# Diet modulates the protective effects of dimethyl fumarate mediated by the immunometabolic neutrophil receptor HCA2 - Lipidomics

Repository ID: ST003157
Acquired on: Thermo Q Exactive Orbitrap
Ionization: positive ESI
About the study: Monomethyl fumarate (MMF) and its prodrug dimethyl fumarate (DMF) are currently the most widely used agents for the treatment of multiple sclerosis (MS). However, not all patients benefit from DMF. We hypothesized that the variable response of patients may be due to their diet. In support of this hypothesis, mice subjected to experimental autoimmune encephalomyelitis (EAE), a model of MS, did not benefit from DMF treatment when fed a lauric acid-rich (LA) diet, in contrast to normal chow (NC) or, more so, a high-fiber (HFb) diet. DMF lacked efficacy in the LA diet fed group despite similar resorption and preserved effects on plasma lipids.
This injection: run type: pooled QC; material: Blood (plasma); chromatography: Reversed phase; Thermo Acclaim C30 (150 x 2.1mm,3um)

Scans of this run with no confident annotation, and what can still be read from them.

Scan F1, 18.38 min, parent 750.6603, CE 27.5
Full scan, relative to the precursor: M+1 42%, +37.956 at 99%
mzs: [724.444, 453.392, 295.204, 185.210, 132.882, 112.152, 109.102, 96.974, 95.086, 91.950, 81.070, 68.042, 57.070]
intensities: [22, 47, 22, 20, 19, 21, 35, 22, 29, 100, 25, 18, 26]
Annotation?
Best ion formula, uncertain: C46H88NO6+. Some main peaks are unassigned, so the spectrum may be mixed.

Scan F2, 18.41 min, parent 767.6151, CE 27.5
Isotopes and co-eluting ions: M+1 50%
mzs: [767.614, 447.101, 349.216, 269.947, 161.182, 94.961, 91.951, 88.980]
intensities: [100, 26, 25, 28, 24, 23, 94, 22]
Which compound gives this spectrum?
The ion is C47H84NaO6+. A better scan would help confirm this. Some main peaks are unassigned, so the spectrum may be mixed.

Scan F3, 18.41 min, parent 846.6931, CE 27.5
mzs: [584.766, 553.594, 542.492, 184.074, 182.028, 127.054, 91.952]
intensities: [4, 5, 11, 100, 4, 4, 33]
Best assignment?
C48H97NO8P+; most likely C48H96NO8P as [M+H]+. No structure assigned. Likely class: Glycerophospholipids. The spectrum may be mixed.
Annotated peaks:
  553.594 C37H77O2+
  184.074 C5H15NO4P+

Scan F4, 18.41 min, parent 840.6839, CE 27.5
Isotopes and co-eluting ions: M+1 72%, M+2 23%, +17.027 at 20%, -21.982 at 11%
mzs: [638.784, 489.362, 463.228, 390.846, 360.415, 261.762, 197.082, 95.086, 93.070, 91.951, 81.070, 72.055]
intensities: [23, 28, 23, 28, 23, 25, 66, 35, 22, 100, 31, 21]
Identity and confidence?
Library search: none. Formula: undetermined. Low-mass fragments fit 95.086 C7H11+, 93.070 C7H9+, 81.070 C6H9+.

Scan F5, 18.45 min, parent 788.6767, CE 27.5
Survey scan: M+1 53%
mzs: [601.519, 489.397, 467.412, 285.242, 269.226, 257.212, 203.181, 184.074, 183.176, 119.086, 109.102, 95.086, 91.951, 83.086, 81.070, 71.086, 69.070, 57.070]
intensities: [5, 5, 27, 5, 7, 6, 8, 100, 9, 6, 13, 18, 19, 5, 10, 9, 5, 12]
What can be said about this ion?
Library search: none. Formula: undetermined. Low-mass fragments fit 119.086 C9H11+, 109.102 C8H13+, 95.086 C7H11+, 83.086 C6H11+, 81.070 C6H9+, 71.086 C5H11+, 69.070 C5H9+, 57.070 C4H9+.

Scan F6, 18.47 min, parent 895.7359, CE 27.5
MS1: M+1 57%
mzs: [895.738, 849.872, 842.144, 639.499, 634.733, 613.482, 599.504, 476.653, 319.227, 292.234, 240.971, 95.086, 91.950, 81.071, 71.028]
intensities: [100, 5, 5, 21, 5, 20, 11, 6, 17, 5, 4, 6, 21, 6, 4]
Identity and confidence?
Best ion formula, uncertain: C55H100NaO7+.
Annotated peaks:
  895.738 C55H100NaO7+ (precursor)
  639.499 C39H68NaO5+
  95.086 C7H11+
  81.071 C6H9+

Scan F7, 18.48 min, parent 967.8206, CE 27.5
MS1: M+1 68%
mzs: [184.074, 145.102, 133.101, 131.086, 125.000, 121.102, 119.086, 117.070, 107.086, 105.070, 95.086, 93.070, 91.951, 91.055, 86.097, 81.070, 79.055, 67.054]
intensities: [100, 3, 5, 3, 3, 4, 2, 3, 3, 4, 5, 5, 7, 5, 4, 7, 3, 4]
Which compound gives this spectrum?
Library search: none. Formula: undetermined. Low-mass fragments fit 93.070 C7H9+, 81.070 C6H9+.

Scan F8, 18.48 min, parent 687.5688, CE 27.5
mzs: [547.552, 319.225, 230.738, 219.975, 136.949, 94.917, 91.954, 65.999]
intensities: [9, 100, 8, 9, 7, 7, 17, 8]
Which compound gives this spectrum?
Probably CE 18:2;O, C45H76O3, as [M+Na]+. A better scan would help confirm this. The spectrum may be mixed.

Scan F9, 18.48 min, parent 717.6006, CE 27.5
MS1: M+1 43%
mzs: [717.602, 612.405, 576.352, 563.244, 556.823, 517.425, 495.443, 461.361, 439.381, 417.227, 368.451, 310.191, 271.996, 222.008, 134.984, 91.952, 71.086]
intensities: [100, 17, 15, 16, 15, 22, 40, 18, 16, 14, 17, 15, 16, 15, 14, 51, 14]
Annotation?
The ion is C43H82NaO6+. This ion alone may not settle the call.

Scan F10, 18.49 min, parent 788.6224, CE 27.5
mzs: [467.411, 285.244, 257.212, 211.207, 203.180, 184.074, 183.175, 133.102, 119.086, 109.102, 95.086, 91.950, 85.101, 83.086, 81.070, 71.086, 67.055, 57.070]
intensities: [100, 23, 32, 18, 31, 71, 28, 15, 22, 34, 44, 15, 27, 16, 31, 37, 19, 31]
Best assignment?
C44H87NO8P+; most likely C44H86NO8P as [M+H]+. No structure assigned. Likely class: Glycerophospholipids. A better scan would help confirm this. The spectrum may be mixed.
Annotated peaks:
  467.411 C29H55O4+
  285.244 C17H33O3+
  257.212 C15H29O3+
  211.207 C14H27O+
  203.180 C15H23+
  184.074 C5H15NO4P+
  183.175 C12H23O+
  133.102 C10H13+
  119.086 C9H11+
  109.102 C8H13+
  95.086 C7H11+
  85.101 C6H13+
  83.086 C6H11+
  81.070 C6H9+
  71.086 C5H11+
  67.055 C5H7+
  57.070 C4H9+

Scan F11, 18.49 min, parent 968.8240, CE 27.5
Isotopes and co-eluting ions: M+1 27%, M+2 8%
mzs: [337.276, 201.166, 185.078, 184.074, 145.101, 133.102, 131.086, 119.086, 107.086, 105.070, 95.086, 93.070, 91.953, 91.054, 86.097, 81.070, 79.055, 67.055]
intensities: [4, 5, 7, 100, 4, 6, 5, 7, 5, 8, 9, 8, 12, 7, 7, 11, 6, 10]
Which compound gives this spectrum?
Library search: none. Formula: undetermined. Low-mass fragments fit 133.102 C10H13+, 119.086 C9H11+, 107.086 C8H11+, 105.070 C8H9+, 95.086 C7H11+, 93.070 C7H9+, 91.054 C7H7+, 86.097 C5H12N+, 81.070 C6H9+, 79.055 C6H7+, 67.055 C5H7+.

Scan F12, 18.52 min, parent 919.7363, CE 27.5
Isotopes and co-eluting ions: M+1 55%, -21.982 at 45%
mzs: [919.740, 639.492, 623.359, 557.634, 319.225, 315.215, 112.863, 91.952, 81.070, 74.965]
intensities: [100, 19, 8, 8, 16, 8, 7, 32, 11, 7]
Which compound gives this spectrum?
The ion is C57H100NaO7+. A better scan would help confirm this.

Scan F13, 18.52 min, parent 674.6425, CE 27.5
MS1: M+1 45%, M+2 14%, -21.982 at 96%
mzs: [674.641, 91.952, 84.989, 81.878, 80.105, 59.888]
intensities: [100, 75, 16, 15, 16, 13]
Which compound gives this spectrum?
The ion is C42H85NNaO3+. This ion alone may not settle the call. Some main peaks are unassigned, so the spectrum may be mixed.

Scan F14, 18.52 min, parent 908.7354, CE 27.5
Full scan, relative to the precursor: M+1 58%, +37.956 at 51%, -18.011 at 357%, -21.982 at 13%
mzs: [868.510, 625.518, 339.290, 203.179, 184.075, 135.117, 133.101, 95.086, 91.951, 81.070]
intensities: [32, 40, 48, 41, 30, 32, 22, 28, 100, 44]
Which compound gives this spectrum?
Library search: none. Formula: undetermined. Low-mass fragments fit 135.117 C10H15+, 133.101 C10H13+, 95.086 C7H11+, 81.070 C6H9+.

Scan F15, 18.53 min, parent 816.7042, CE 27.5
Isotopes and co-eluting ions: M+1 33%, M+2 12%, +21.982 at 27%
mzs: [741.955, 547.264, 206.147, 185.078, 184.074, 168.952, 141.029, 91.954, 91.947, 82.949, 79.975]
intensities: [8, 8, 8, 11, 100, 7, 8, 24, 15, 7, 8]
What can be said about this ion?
Lipid SM 42:1;O2 (C47H95N2O6P, [M+H]+); chains and positions are not fixed. The selected precursor is its M+1 isotope peak.

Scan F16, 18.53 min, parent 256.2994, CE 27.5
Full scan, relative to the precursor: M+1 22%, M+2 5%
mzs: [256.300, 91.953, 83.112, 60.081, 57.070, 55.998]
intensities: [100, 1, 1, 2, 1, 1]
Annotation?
The ion is C17H38N+.

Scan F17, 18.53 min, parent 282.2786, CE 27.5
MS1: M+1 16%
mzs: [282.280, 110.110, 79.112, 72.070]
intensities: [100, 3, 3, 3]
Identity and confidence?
Best ion formula, uncertain: C18H36NO+.

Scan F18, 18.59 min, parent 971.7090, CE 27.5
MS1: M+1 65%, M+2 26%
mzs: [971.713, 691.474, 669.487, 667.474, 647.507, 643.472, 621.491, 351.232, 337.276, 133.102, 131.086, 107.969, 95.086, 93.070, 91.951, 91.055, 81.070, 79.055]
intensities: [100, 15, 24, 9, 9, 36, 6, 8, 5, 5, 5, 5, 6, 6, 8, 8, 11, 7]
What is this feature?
Best ion formula, uncertain: C63H96NaO6+.
Annotated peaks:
  971.713 C63H96NaO6+ (precursor)
  337.276 C21H37O3+
  133.102 C10H13+
  131.086 C10H11+
  95.086 C7H11+
  93.070 C7H9+
  91.055 C7H7+
  81.070 C6H9+
  79.055 C6H7+

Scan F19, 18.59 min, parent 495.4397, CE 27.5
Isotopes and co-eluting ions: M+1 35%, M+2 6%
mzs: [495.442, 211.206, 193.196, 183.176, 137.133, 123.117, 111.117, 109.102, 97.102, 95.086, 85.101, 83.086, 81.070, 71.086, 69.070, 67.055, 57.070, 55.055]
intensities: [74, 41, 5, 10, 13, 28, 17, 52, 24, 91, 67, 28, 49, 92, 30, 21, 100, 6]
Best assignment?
Best ion formula, uncertain: C31H59O4+.
Annotated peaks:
  495.442 C31H59O4+ (precursor)
  211.206 C14H27O+
  193.196 C14H25+
  183.176 C12H23O+
  137.133 C10H17+
  123.117 C9H15+
  111.117 C8H15+
  109.102 C8H13+
  97.102 C7H13+
  95.086 C7H11+
  85.101 C6H13+
  83.086 C6H11+
  81.070 C6H9+
  71.086 C5H11+
  69.070 C5H9+
  67.055 C5H7+
  57.070 C4H9+
  55.055 C4H7+

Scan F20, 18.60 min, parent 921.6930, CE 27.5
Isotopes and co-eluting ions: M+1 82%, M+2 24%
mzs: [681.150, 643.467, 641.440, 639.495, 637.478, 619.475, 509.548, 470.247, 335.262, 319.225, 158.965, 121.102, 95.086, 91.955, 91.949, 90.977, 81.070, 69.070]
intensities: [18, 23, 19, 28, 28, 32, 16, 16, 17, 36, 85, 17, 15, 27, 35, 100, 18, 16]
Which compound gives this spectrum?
Best ion formula, uncertain: C59H94NaO6+. A better scan would help confirm this.

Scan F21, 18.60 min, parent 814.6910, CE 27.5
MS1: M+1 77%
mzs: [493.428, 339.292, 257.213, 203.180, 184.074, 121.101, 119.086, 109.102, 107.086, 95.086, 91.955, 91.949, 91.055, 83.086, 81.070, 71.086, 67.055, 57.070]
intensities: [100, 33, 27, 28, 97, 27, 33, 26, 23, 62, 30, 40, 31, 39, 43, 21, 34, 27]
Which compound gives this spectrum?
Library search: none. Formula: undetermined. Low-mass fragments fit 121.101 C9H13+, 119.086 C9H11+, 109.102 C8H13+, 107.086 C8H11+, 95.086 C7H11+, 91.055 C7H7+, 83.086 C6H11+, 81.070 C6H9+, 71.086 C5H11+, 67.055 C5H7+, 57.070 C4H9+.

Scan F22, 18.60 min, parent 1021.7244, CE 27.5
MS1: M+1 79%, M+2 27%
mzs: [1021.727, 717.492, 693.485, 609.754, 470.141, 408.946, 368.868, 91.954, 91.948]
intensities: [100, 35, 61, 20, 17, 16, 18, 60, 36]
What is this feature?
The ion is C67H98NaO6+. This ion alone may not settle the call.

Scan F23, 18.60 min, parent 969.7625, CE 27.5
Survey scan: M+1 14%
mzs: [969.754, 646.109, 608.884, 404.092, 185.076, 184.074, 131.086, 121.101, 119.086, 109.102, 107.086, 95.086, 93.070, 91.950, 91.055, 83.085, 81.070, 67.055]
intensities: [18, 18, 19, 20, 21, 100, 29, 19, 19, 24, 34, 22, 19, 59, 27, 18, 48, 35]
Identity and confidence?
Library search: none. Formula: undetermined. Low-mass fragments fit 131.086 C10H11+, 121.101 C9H13+, 119.086 C9H11+, 109.102 C8H13+, 107.086 C8H11+, 95.086 C7H11+, 93.070 C7H9+, 91.055 C7H7+, 83.085 C6H11+, 81.070 C6H9+, 67.055 C5H7+.

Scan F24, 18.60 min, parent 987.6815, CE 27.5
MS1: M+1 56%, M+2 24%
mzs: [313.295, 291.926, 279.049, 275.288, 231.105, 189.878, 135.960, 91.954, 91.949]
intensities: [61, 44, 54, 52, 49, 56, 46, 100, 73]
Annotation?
The ion is C63H96KO6+. This ion alone may not settle the call. Some main peaks are unassigned, so the spectrum may be mixed.

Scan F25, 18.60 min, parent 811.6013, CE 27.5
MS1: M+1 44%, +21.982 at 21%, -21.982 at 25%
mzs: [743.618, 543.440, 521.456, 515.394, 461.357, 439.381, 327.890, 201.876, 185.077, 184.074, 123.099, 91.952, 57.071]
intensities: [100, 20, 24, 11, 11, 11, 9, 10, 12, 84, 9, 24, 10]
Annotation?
The ion is C46H85NO8P+. The selected precursor is its M+1 isotope peak.
